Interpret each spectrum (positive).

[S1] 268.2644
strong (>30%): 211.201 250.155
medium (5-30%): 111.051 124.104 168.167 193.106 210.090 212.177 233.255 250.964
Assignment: Ion formula probably C17H34NO+. A better scan would help confirm this. Much of the strong signal is not assigned to this ion. Observed at 429 s.

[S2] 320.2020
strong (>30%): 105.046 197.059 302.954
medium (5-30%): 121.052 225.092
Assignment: Ion formula probably C22H26NO+. A better scan would help confirm this. Much of the strong signal is not assigned to this ion. Observed at 432 s.

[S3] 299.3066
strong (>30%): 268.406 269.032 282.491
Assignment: Composition C18H39N2O+; not identified further. A better scan would help confirm this. Much of the strong signal is not assigned to this ion. Observed at 435 s.

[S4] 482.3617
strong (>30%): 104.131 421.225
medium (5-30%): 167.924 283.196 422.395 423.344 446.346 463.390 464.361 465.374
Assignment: Composition C24H53NO6P+; not identified further. A better scan would help confirm this. Much of the strong signal is not assigned to this ion. Observed at 513 s.

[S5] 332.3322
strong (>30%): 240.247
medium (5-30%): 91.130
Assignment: Ion formula probably C23H42N+. Much of the strong signal is not assigned to this ion. Observed at 469 s.

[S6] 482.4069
strong (>30%): 133.087
medium (5-30%): 104.107 177.113 184.074 195.124 [C8H19O5+] 239.150 [C10H23O6+] 240.101 271.265 283.177 [C12H27O7+] 465.381 [C25H53O7+ loss of NH3]
Assignment: Ion formula probably C25H56NO7+. A better scan would help confirm this. Confidence 0.90. Observed at 493 s.

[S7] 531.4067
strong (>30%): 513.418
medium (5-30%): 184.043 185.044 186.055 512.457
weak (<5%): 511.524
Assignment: Ion formula probably C33H55O5+. A better scan would help confirm this. Much of the strong signal is not assigned to this ion. Observed at 471 s.

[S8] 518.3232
strong (>30%): 104.108 [C5H14NO+] 459.251 [C21H41NaO7P+ loss of C3H9N]
medium (5-30%): 146.983 [C2H5NaO4P+] 518.324 [precursor]
weak (<5%): 313.275
Assignment: Probably LPC 16:0, C24H50NO7P, as [M+Na]+. Confidence 0.73. Observed at 462 s.

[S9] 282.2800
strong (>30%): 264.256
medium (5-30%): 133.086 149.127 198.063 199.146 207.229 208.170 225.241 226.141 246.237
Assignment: Ion formula probably C18H36NO+. Much of the strong signal is not assigned to this ion. Observed at 439 s.

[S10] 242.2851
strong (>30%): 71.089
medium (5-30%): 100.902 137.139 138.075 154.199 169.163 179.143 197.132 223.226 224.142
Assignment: Composition C16H36N+; not identified further. Much of the strong signal is not assigned to this ion. Observed at 445 s.

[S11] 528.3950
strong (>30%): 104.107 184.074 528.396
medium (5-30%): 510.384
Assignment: Losses from the precursor: H2O to 510.384. Fragments with one fitting formula: 104.107 C5H14NO+. Commonly read as 104.107 (choline), though other structures fit. Observed at 471 s.

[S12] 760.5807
strong (>30%): 133.086 [C6H13O3+]
medium (5-30%): 97.102 [C7H13+] 117.091 [C6H13O2+] 131.071 [C6H11O3+] 177.113 [C8H17O4+] 184.074
weak (<5%): 111.117 [C8H15+] 175.097 197.228 221.139
Assignment: [M+NH4]+ of C38H78O13; a weak lead is CCCCCCCCCCCCCCOCCOCCOCCOCCOCCOCCOCCOCCOCCOCCOCCOCCO or something close to it. Confidence 0.58. Observed at 495 s.
Chance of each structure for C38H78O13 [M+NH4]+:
- CCCCCCCCCCCCCCOCCOCCOCCOCCOCCOCCOCCOCCOCCOCCOCCOCCO (0.58)
- something else (0.42)

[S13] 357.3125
strong (>30%): 115.087 [C5H11N2O+] 296.296 [C19H38NO+ loss of CH3NO2]
medium (5-30%): 130.087 [C6H12NO2+] 147.113 [C6H15N2O2+] 268.265 [C17H34NO+ loss of C3H7NO2] 357.312 [precursor]
Assignment: C20H41N2O3+; most likely C20H40N2O3 as [M+H]+. No structure assigned. Class: Carboxylic acids and derivatives. Confidence 0.98. Observed at 480 s.
Chance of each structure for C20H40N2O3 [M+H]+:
- N6-myristoyl lysine, CCCCCCCCCCCCCC(=O)NCCCCC(N)C(=O)O (0.24)
- 2,5-diaminopentanoic acid pentadecanoic acid, CCCCCCCCCCCCCCC(=O)NC(CCCN)C(=O)O (0.13)
- Lys-C14:0, CCCCCCCCCCCCCC(=O)NC(CCCCN)C(=O)O (0.13)
- something else (0.50)

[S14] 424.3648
strong (>30%): 133.086 239.150 [C10H23O6+]
medium (5-30%): 97.101 [C7H13+] 151.097 [C6H15O4+] 177.113 195.123 [C8H19O5+] 252.269 407.339 [C22H47O6+ loss of NH3]
weak (<5%): 111.117 [C8H15+] 184.075
Assignment: [M+NH4]+ of C22H46O6; probably Laureth-5, CCCCCCCCCCCCOCCOCCOCCOCCOCCO or a near isomer. Class: Organooxygen compounds. Confidence 0.76. Observed at 461 s.
Chance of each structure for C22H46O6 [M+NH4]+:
- Laureth-5, CCCCCCCCCCCCOCCOCCOCCOCCOCCO (0.76)
- something else (0.24)

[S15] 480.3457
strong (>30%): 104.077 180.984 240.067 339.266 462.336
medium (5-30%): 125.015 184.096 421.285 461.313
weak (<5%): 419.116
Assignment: Composition C24H51NO6P+; not identified further. A better scan would help confirm this. Observed at 497 s.

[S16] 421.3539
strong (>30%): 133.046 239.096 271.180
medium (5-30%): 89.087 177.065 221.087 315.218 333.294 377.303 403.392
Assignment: Composition C23H49O6+; not identified further. A better scan would help confirm this. Much of the strong signal is not assigned to this ion. Observed at 505 s.

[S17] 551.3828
strong (>30%): 104.107 [C5H14NO+] 492.310 [C29H43NNaO4+ loss of C3H9N]
medium (5-30%): 146.982 184.074 [C10H11NNaO+] 551.383 [precursor]
weak (<5%): 346.335
Assignment: Ion formula probably C32H52N2NaO4+. This ion alone may not settle the call. Confidence 0.72. Observed at 471 s.

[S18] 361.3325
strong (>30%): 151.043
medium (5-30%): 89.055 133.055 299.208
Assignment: Composition C21H45O4+; not identified further. A better scan would help confirm this. Much of the strong signal is not assigned to this ion. Observed at 432 s.

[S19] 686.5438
strong (>30%): 133.086 [C6H13O3+]
medium (5-30%): 97.101 [C7H13+] 111.117 [C8H15+] 117.091 [C6H13O2+] 177.113 [C8H17O4+]
weak (<5%): 99.117 131.071 [C6H11O3+] 221.139 [C10H21O5+]
Assignment: [M+NH4]+ of C35H72O11; a weak lead is CCCCCCCCCCCCCCCOCCOCCOCCOCCOCCOCCOCCOCCOCCOCCO or something close to it. Class: Organooxygen compounds. Confidence 0.52. Observed at 427 s.
Chance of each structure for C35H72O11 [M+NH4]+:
- CCCCCCCCCCCCCCCOCCOCCOCCOCCOCCOCCOCCOCCOCCOCCO (0.32)
- something else (0.68)

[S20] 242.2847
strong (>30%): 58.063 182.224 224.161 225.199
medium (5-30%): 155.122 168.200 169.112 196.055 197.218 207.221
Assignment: Ion formula probably C16H36N+. Much of the strong signal is not assigned to this ion. Observed at 466 s.

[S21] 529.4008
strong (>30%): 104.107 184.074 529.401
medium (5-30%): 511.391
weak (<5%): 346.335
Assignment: Losses from the precursor: H2O to 511.391. Formula candidates: C32H53N2O4+ (93% of fragment height); C25H58N2O7P+ (100% of fragment height). If right, neutral C32H52N2O4, [M+H]+. If C32H53N2O4+: fragments: 511.391 C32H51N2O3+, 104.107 C5H14NO+. Observed at 470 s.

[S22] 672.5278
strong (>30%): 133.086 [C6H13O3+]
medium (5-30%): 97.101 [C7H13+] 117.091 [C6H13O2+] 177.113 [C8H17O4+]
weak (<5%): 99.117 111.117 [C8H15+] 131.071 [C6H11O3+] 221.139 285.280
Assignment: [M+NH4]+ of C34H70O11; a weak lead is CCCCCCCCCCCCCCOCCOCCOCCOCCOCCOCCOCCOCCOCCOCCO or something close to it. Class: Organooxygen compounds. Confidence 0.52. Observed at 508 s.
Chance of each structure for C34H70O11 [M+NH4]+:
- CCCCCCCCCCCCCCOCCOCCOCCOCCOCCOCCOCCOCCOCCOCCO (0.49)
- something else (0.51)

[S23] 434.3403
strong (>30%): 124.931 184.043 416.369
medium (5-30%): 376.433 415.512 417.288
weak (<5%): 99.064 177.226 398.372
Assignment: Composition C23H49NO4P+; not identified further. A better scan would help confirm this. Observed at 478 s.

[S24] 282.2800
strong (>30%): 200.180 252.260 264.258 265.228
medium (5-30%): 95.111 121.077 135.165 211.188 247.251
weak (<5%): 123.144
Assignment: Ion formula probably C18H36NO+. Much of the strong signal is not assigned to this ion. Observed at 511 s.

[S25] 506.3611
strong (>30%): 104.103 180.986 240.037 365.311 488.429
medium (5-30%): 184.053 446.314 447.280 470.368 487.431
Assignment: Ion formula probably C26H53NO6P+. Much of the strong signal is not assigned to this ion. Observed at 502 s.

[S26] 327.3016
strong (>30%): 99.128 299.305 [C18H39N2O+ loss of CO]
medium (5-30%): 100.124 266.309
weak (<5%): 117.159
Assignment: Ion formula probably C19H39N2O2+. Confidence 0.86. Observed at 440 s.
Chance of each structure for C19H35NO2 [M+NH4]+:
- dicyclomine, CCN(CC)CCOC(=O)C1(C2CCCCC2)CCCCC1 (0.30)
- something else (0.70)

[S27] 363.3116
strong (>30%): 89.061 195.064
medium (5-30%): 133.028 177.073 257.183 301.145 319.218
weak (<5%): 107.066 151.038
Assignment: Composition C20H43O5+; not identified further. A better scan would help confirm this. Observed at 469 s.

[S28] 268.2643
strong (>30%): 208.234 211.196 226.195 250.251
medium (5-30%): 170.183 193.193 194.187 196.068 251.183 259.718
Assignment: Ion formula probably C17H34NO+. Much of the strong signal is not assigned to this ion. Observed at 456 s.

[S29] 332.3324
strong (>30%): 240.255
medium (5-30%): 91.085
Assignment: Ion formula probably C23H42N+. Much of the strong signal is not assigned to this ion. Observed at 460 s.

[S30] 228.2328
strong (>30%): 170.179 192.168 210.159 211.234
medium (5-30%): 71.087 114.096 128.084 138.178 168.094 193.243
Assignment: Ion formula probably C14H30NO+. Much of the strong signal is not assigned to this ion. Observed at 444 s.

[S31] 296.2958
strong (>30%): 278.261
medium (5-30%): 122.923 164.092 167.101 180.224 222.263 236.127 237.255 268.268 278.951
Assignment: Ion formula probably C19H38NO+. Confidence 0.61. Observed at 491 s.

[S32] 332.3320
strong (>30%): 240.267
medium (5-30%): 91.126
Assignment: Composition C23H42N+; not identified further. Observed at 477 s.

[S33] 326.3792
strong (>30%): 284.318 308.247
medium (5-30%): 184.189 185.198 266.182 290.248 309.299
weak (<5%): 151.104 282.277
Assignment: Ion formula probably C22H48N+. A better scan would help confirm this. Observed at 493 s.

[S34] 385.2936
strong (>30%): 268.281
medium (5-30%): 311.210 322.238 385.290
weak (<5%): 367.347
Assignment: Composition C20H42NaO5+; not identified further. This ion alone may not settle the call. Much of the strong signal is not assigned to this ion. Observed at 470 s.

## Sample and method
Organism: Homo sapiens
Instrument: LTQ Orbitrap Velos
Preparation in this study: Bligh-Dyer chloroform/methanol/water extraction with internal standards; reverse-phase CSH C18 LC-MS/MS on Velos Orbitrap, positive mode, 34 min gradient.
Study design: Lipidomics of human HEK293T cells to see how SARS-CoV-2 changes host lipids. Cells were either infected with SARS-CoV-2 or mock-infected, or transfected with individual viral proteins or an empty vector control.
Sample metadata: strain: HEK293T-ACE2; material: cells; treatment: mock infection; time: 24 h
Project: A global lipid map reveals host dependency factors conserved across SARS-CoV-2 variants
